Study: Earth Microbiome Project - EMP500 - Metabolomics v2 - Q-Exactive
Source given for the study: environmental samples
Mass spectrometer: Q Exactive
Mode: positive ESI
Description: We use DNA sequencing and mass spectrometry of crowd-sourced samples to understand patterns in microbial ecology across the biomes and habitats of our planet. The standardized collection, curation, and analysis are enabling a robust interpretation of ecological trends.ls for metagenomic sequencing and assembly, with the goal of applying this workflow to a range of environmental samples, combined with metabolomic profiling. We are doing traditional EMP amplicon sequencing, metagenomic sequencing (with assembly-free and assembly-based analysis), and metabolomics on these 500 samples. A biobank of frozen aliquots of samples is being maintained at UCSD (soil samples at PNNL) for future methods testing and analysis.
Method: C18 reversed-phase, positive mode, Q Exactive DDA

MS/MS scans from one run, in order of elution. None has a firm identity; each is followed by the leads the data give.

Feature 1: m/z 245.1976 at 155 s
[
{245.1968, 78} (C11H25N4O2+ (precursor))
{228.1709, 12} (C11H22N3O2+ (loss of NH3))
{210.1600, 40} (C11H20N3O+ (loss of H2O + NH3))
{186.1489, 38} (C10H20NO2+ (loss of CH5N3))
{168.1383, 58} (C10H18NO+ (loss of CH7N3O))
{114.1276, 34} (C7H16N+)
{114.0662, 100} (C4H8N3O+)
{84.0442, 15} (C4H6NO+)
{84.0400, 3}
{72.0447, 7} (C3H6NO+)
{70.0654, 3}
{60.0561, 85}
{55.0548, 4} (C4H7+)
{55.0184, 6} (C3H3O+)
]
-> Likely formula C11H24N4O2 ([M+H]+, ion C11H25N4O2+). Class: Carboxylic acids and derivatives. Estimated probability 0.76.

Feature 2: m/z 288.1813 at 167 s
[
{288.1776, 42} (C14H26NO5+ (precursor))
{129.1032, 4}
{118.0862, 57} (C5H12NO2+)
{113.0597, 34} (C6H9O2+)
{58.0656, 100} (C3H8N+)
{55.0184, 17} (C3H3O+)
{50.9400, 3}
]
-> Ion formula probably C14H26NO5+. Estimated probability 0.68.

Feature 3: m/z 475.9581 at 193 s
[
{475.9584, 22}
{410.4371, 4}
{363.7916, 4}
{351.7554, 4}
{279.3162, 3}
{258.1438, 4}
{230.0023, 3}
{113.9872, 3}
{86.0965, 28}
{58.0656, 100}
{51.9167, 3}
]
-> By mass alone: 86.0965 C5H12N+, 58.0656 C3H8N+. Possible markers: 86.0965 (leucine or isoleucine immonium).

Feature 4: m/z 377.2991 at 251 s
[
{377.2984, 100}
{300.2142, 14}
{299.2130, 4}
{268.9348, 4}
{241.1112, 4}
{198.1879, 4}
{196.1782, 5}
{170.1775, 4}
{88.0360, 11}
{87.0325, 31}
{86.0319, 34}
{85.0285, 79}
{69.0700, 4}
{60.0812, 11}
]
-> By mass alone: 85.0285 C4H5O2+, 60.0812 C3H10N+. Possible markers: 85.0285 (the acylcarnitine marker).

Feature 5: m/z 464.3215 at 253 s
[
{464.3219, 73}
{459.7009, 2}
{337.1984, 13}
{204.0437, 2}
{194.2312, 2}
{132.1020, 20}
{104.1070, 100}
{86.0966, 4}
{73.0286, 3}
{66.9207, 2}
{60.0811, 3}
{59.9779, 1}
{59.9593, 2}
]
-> By mass alone: 132.1020 C6H14NO2+, 104.1070 C5H14NO+. Possible markers: 104.1070 (choline). Ranked ion formulas (unconfirmed): C23H46NO8+, score 0.73.

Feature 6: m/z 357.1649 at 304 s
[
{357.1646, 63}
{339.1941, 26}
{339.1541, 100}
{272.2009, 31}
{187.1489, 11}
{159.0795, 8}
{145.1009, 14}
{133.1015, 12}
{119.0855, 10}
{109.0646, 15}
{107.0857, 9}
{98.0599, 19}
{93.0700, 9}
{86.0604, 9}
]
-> Losses from the precursor: H2O to 339.1541. By mass alone: 145.1009 C11H13+, 133.1015 C10H13+, 119.0855 C9H11+, 109.0646 C7H9O+, 107.0857 C8H11+, 98.0599 C5H8NO+, 93.0700 C7H9+, 86.0604 C4H8NO+.

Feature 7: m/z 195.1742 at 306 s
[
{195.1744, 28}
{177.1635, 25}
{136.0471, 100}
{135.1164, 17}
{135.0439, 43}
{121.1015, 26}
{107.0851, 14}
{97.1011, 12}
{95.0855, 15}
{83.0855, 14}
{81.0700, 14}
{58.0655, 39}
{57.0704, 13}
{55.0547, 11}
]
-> The ion is C13H23O+.

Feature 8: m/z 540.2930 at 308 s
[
{280.2633, 12} (C18H34NO+)
{262.2529, 100} (C18H32N+)
{245.2261, 4} (C18H29+)
{133.1010, 5} (C10H13+)
{119.0855, 7} (C9H11+)
{105.0699, 5} (C8H9+)
{96.0806, 5} (C6H10N+)
{94.0651, 37} (C6H8N+)
{93.0700, 5} (C7H9+)
{91.0542, 6} (C7H7+)
{81.0700, 5} (C6H9+)
{80.0496, 9} (C5H6N+)
{70.0654, 4} (C4H8N+)
{67.0546, 5} (C5H7+)
]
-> Ion formula probably C24H47NO10P+. Estimated probability 0.78.

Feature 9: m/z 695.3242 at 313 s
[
{695.3249, 100} (C33H52NaO14+ (precursor))
{597.7430, 4}
{533.2712, 61} (C27H42NaO9+)
{365.1064, 16} (C12H22NaO11+)
{347.0945, 10} (C12H20NaO10+)
{259.0777, 6}
{230.0083, 3}
{203.0519, 11} (C6H12NaO6+)
{185.0417, 5} (C6H10NaO5+)
{91.9484, 3}
{67.9422, 3}
{61.8920, 3}
]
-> Ion formula probably C33H52NaO14+.

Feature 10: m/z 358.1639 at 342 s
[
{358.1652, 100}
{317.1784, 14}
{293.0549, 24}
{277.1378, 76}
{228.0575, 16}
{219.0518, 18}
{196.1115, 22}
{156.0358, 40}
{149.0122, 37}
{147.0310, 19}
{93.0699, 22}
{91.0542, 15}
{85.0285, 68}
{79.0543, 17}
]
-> Losses from the precursor: C6H10O5 to 196.1115. By mass alone: 93.0699 C7H9+, 91.0542 C7H7+, 85.0285 C4H5O2+, 79.0543 C6H7+. Possible markers: 91.0542 (benzyl or tropylium).

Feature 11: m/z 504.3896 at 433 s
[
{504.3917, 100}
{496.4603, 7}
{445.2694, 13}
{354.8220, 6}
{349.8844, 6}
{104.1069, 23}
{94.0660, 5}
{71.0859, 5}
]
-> By mass alone: 104.1069 C5H14NO+, 71.0859 C5H11+. Possible markers: 104.1069 (choline).

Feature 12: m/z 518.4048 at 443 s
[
{518.4052, 42} (C28H56NO7+ (precursor))
{450.2323, 3}
{424.8154, 3}
{345.2287, 3}
{310.2628, 3}
{302.8286, 3}
{208.1348, 2}
{132.1018, 17} (C6H14NO2+)
{109.0935, 3}
{104.1070, 100} (C5H14NO+)
{86.0965, 4} (C5H12N+)
{75.0395, 3}
{60.0812, 5} (C3H10N+)
]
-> Tentatively LDGCC 18:0, CCCCCCCCCCCCCCCCCC(=O)OCC(O)COC(OCC[N+](C)(C)C)C(=O)[O-] or a related isomer (C28H55NO7, [M+H]+). Estimated probability 0.60.
Ranked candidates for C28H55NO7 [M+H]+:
- LDGCC 18:0, CCCCCCCCCCCCCCCCCC(=O)OCC(O)COC(OCC[N+](C)(C)C)C(=O)[O-] 0.60
- something else 0.40

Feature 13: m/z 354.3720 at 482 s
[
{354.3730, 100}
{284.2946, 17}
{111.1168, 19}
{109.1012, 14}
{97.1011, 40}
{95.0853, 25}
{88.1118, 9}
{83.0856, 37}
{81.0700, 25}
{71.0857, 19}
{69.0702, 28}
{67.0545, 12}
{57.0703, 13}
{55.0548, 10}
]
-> Ranked ion formulas (unconfirmed): C23H48NO+, score 0.52. Top candidate: [M+H]+ of C23H47NO. Under C23H48NO+: fragment formulas: 284.2946 C18H38NO+, 111.1168 C8H15+, 109.1012 C8H13+, 97.1011 C7H13+, 95.0853 C7H11+, 88.1118 C5H14N+, 83.0856 C6H11+, 81.0700 C6H9+, 71.0857 C5H11+, 69.0702 C5H9+, 67.0545 C5H7+, 57.0703 C4H9+, 55.0548 C4H7+. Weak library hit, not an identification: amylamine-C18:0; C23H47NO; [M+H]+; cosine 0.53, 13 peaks.

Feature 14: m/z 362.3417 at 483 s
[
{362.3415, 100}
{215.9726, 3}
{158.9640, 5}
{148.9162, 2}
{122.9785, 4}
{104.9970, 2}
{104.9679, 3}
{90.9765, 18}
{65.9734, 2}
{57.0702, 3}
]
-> Ion formula probably C24H44NO+. Another ion of the same compound would help confirm this.

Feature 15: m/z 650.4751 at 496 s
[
{392.2915, 26} (C20H43NO4P+)
{362.0834, 6}
{321.1812, 7}
{294.3152, 16} (C20H40N+)
{290.2111, 6} (C18H28NO2+)
{259.1903, 100} (C14H27O4+)
{167.1422, 14} (C11H19O+)
{149.1324, 33} (C11H17+)
{97.1011, 12} (C7H13+)
{93.0697, 10} (C7H9+)
{83.0855, 26} (C6H11+)
{81.0699, 8} (C6H9+)
{69.0702, 16} (C5H9+)
{67.0543, 6} (C5H7+)
]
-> Tentatively the lipid PE O-29:1;O (C34H68NO8P, [M+H]+). Estimated probability 0.72.
